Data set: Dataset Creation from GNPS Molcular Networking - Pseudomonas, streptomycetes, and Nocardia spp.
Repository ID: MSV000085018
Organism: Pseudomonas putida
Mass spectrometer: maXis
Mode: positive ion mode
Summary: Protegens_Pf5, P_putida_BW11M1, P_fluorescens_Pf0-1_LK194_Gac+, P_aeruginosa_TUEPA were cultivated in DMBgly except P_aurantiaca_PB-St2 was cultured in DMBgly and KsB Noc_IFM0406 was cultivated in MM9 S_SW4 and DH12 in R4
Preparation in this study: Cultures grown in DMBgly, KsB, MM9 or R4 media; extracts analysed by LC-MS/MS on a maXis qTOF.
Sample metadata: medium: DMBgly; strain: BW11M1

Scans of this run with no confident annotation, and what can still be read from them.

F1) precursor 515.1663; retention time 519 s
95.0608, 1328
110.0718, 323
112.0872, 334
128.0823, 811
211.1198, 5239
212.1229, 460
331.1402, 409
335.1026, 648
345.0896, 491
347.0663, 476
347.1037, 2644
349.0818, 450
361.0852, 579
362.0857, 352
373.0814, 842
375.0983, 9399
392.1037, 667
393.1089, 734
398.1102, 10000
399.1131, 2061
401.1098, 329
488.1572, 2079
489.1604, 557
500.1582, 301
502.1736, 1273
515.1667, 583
Losses from the precursor: HCN to 488.1572. Small ions: 128.0823 C5H10N3O+, 95.0608 C5H7N2+.

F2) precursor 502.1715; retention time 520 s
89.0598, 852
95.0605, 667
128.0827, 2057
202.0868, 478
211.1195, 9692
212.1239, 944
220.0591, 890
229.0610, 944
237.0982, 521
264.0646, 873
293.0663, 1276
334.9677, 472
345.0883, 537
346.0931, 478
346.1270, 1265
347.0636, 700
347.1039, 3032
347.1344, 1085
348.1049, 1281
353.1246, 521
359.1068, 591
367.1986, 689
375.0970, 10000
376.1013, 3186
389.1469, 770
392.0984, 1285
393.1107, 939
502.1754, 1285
Small ions: 95.0605 C5H7N2+, 89.0598 C4H9O2+.

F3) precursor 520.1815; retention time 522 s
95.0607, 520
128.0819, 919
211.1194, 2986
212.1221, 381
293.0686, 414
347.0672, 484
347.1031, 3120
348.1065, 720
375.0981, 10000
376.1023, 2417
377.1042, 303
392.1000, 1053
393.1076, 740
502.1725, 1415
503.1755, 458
Formula candidates: C26H26N5O7+ (93% of fragment height). Losses from the precursor: H2O to 502.1725. Small ions: 128.0819 C5H10N3O+, 95.0607 C5H7N2+.

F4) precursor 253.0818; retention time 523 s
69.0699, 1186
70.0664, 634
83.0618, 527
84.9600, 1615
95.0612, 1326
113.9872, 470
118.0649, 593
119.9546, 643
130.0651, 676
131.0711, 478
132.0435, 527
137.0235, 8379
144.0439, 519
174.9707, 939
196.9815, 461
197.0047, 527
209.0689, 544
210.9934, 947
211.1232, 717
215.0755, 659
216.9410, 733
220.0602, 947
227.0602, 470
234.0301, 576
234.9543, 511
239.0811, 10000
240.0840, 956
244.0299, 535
Small ions: 118.0649 C8H8N+, 69.0699 C5H9+.

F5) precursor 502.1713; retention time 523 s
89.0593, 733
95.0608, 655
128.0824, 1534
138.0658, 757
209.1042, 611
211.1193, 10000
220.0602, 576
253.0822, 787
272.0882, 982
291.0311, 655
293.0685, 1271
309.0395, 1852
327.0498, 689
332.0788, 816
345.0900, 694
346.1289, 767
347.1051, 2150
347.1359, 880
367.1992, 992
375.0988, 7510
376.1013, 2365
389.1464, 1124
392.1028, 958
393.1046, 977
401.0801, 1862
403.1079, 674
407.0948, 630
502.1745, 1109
Small ions: 128.0824 C5H10N3O+, 95.0608 C5H7N2+, 89.0593 C4H9O2+.

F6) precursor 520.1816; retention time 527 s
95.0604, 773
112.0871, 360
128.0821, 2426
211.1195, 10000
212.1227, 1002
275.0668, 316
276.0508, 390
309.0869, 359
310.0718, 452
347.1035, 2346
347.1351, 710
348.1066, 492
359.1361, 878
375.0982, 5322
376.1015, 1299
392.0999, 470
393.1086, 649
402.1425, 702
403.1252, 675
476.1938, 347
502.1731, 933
Formula candidates: C26H26N5O7+ (95% of fragment height). Small ions: 128.0821 C5H10N3O+, 95.0604 C5H7N2+.

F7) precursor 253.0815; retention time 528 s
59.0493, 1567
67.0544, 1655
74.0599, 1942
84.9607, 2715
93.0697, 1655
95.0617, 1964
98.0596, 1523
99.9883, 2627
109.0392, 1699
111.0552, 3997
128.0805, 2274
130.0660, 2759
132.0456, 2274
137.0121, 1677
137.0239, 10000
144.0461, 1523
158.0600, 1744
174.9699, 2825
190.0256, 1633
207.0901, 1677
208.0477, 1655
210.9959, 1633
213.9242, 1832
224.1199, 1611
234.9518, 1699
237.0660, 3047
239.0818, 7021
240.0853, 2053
Small ions: 111.0552 C5H7N2O+, 93.0697 C7H9+, 74.0599 C3H8NO+, 67.0544 C5H7+, 59.0493 C3H7O+.

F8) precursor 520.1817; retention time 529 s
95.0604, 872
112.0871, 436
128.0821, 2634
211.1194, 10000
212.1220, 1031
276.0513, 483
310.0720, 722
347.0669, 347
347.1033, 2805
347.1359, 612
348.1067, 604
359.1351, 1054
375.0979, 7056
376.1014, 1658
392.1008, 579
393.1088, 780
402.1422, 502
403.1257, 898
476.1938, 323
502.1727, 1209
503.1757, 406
Formula candidates: C26H26N5O7+ (93% of fragment height). Losses from the precursor: H2O to 502.1727. Small ions: 128.0821 C5H10N3O+, 95.0604 C5H7N2+.

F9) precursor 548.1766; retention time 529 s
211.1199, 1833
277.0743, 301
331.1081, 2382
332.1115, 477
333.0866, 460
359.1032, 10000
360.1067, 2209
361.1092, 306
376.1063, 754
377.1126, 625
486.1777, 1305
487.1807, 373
No confident match or formula.

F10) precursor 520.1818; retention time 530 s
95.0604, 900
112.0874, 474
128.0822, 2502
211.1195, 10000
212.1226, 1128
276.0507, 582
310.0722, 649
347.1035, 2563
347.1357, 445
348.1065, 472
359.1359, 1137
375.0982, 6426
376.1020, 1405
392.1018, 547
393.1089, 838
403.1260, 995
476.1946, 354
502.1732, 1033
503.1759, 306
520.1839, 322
Formula candidates: C26H26N5O7+ (93% of fragment height). Losses from the precursor: H2O to 502.1732. Small ions: 128.0822 C5H10N3O+, 95.0604 C5H7N2+.

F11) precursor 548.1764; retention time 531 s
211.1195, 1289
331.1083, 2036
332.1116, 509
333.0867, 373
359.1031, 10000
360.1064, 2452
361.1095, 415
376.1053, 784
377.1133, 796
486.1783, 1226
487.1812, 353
No annotation.

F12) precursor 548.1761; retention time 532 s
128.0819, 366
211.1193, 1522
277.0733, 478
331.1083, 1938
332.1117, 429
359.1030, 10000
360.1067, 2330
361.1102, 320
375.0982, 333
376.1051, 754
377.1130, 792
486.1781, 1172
Unknown.

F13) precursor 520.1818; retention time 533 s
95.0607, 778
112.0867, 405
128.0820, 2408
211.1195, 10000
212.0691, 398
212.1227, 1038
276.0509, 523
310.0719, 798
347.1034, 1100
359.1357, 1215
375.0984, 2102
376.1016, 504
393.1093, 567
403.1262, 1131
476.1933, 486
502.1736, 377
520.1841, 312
Formula candidates: C26H26N5O7+ (95% of fragment height). Small ions: 128.0820 C5H10N3O+, 95.0607 C5H7N2+.

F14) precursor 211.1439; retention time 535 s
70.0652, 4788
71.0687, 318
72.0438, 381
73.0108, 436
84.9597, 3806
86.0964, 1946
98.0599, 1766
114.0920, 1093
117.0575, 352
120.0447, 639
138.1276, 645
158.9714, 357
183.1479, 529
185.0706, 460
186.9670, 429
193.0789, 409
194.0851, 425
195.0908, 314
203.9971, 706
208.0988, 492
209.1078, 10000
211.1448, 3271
Ion formula C11H19N2O2+; adduct and structure open.

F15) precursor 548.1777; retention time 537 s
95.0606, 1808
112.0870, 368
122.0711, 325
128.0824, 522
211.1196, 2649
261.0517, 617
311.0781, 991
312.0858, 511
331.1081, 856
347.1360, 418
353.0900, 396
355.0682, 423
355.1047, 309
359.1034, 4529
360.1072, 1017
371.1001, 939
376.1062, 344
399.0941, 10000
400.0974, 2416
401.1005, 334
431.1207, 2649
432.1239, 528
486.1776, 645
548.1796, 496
Small ions: 128.0824 C5H10N3O+, 95.0606 C5H7N2+.

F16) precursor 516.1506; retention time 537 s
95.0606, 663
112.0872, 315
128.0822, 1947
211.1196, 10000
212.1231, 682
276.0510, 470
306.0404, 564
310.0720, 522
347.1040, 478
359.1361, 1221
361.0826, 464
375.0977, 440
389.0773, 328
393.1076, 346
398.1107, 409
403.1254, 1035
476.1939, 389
Formula candidates: C26H22N5O7+ (91% of fragment height). Small ions: 128.0822 C5H10N3O+, 95.0606 C5H7N2+.

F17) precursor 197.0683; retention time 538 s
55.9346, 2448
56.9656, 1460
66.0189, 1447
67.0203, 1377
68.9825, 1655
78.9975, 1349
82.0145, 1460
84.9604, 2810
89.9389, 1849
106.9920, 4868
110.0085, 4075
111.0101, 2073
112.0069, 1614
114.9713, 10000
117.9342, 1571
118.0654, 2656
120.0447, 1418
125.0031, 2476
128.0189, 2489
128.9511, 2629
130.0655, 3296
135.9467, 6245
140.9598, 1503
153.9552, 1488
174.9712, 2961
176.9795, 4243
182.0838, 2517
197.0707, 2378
Small ions: 130.0655 C9H8N+, 118.0654 C8H8N+.

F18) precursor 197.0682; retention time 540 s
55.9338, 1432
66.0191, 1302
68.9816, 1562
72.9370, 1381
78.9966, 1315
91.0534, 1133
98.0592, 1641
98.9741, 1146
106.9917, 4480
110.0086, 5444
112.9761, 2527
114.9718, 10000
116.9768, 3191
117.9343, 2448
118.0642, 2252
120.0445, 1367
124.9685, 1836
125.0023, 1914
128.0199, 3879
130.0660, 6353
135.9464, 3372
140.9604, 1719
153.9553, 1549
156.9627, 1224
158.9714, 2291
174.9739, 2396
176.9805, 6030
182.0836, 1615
Small ions: 130.0660 C9H8N+.

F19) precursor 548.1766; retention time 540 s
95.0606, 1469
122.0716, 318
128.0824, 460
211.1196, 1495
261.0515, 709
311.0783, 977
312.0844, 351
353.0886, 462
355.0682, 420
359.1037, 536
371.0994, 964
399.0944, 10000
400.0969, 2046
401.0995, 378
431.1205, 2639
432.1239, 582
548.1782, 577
Formula candidates: C27H26N5O8+ (100% of fragment height). Small ions: 95.0606 C5H7N2+.
